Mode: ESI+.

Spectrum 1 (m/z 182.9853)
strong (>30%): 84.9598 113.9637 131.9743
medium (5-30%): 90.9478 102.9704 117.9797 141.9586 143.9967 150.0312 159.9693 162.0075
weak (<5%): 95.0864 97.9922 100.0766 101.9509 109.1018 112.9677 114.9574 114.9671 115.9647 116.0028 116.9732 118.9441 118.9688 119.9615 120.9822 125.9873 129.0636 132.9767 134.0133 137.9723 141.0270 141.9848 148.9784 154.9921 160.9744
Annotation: Likely inorganic or metal-containing ion. tR 268 s.

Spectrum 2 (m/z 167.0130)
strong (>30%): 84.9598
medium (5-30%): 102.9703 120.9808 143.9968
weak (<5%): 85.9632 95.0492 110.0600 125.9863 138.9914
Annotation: Likely inorganic or metal-containing ion. tR 269 s.

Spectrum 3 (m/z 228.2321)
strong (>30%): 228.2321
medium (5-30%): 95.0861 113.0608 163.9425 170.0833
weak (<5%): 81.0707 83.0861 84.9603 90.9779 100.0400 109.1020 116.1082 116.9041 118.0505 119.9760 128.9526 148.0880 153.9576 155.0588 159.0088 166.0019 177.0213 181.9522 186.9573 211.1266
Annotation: Fragment formulas: 109.1020 C8H13+, 95.0861 C7H11+. Ion formula probably C14H30NO+. tR 270 s.

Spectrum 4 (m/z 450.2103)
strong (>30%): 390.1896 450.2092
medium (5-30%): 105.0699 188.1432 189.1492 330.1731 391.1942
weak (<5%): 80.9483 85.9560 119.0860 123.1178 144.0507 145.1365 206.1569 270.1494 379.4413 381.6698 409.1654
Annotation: Losses from the precursor: C2H4O2 to 390.1896. Small ions: 105.0699 C8H9+. No confident formula. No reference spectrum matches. tR 270 s.

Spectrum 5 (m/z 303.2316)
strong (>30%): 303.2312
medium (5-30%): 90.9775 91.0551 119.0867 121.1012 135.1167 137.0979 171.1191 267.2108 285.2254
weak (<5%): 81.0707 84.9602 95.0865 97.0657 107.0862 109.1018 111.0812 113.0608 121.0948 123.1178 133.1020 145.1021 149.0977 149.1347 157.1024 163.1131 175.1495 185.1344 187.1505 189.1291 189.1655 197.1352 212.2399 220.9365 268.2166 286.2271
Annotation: Losses from the precursor: 2 H2O to 267.2108. Peaks explained: 267.2108 C20H27+, 135.1167 C10H15+, 121.1012 C9H13+. Ion formula C20H31O2+; adduct and structure open. tR 272 s.

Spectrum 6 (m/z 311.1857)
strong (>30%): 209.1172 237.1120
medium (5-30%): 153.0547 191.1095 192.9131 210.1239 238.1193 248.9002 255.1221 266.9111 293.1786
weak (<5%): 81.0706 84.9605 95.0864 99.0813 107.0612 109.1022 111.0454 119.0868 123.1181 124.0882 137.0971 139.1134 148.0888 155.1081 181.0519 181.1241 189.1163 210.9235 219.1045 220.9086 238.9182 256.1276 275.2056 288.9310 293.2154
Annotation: Losses from the precursor: C4H8 to 255.1221. Fragment formulas: 237.1120 C13H17O4+, 209.1172 C12H17O3+. Ion formula probably C17H27O5+. tR 274 s.

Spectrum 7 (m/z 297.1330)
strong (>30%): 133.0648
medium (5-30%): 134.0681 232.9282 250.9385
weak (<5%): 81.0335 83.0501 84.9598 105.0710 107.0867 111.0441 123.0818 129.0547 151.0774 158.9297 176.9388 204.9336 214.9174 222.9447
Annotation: Likely formula C15H20O6 ([M+H]+, ion C15H21O6+). tR 276 s.

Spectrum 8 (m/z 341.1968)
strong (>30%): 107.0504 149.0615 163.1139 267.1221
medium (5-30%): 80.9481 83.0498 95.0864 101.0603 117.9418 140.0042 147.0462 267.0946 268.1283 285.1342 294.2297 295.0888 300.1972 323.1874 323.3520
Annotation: Small ions: 101.0603 C5H9O2+, 83.0498 C5H7O+. No confident formula. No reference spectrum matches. tR 278 s.

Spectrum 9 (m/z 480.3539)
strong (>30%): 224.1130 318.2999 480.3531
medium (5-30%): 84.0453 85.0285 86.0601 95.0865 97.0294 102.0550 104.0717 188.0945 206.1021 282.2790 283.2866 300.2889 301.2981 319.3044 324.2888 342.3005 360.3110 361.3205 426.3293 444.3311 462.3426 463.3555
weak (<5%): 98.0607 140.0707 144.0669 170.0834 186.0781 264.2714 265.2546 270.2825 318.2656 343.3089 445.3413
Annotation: Losses from the precursor: H2O to 462.3426, 2 H2O to 444.3311, C6H10O5 to 318.2999, C6H12O6 to 300.2889. Likely formula C24H49NO8 ([M+H]+, ion C24H50NO8+). A better scan would help confirm this. tR 278 s.

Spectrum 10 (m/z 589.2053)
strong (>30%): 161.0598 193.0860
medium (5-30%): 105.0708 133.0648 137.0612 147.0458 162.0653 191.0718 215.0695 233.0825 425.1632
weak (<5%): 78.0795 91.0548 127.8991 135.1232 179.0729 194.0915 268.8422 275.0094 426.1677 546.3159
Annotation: Fragment formulas: 193.0860 C11H13O3+, 161.0598 C10H9O2+, 133.0648 C9H9O+, 105.0708 C8H9+. Ion formula probably C31H34NaO10+. tR 278 s.

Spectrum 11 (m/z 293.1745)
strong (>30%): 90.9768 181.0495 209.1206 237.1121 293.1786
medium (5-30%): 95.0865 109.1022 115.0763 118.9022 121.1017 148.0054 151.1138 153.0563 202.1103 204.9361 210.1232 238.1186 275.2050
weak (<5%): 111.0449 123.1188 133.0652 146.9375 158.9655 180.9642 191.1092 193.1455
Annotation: Losses from the precursor: C4H8 to 237.1121. Peaks explained: 237.1121 C13H17O4+, 181.0495 C9H9O4+. Ion formula probably C17H25O4+. tR 279 s.

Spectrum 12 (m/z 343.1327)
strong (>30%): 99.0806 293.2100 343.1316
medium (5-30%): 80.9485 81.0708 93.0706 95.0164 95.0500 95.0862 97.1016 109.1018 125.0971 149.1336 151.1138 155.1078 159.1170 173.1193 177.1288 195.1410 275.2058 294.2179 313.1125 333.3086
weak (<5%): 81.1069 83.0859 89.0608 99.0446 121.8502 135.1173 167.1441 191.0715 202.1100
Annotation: Small ions: 99.0806 C6H11O+, 97.1016 C7H13+, 95.0862 C7H11+. No confident formula. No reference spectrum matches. tR 281 s.

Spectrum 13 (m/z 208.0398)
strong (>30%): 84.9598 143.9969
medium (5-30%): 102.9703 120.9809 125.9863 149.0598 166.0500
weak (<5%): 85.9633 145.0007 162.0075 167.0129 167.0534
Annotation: Reads as calcium adduct ion (CaC7H10N3O2+). tR 281 s.

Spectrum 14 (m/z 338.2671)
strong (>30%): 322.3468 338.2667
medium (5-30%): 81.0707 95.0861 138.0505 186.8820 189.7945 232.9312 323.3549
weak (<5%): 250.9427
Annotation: Ion formula C18H37NNaO3+; adduct and structure open. This ion alone may not settle the call. Much of the strong signal is not assigned to this ion. tR 283 s.

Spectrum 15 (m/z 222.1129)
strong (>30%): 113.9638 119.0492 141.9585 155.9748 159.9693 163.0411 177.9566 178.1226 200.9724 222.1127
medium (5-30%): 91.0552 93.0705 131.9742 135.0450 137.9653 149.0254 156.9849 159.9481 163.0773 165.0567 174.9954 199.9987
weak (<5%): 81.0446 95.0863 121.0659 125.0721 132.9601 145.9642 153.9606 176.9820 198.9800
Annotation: Losses from the precursor: CO2 to 178.1226. Ion formula probably C12H16NO3+. A better scan would help confirm this. Much of the strong signal is not assigned to this ion. tR 284 s.

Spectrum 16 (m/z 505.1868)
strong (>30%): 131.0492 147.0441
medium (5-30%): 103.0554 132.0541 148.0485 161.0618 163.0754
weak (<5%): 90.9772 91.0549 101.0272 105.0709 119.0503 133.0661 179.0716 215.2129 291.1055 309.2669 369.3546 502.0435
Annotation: Ion formula probably C29H29O8+. This ion alone may not settle the call. tR 285 s.

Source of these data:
Sample origin: Zea mays with Bacillus subtilis
MS platform: Q-Exactive
Study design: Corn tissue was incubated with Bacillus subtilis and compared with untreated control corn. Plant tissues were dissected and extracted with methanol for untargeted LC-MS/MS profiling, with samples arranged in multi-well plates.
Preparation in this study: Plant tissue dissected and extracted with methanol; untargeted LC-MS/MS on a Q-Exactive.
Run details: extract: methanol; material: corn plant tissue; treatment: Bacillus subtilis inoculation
Study: Corn-Bacillus Interaction V
MassIVE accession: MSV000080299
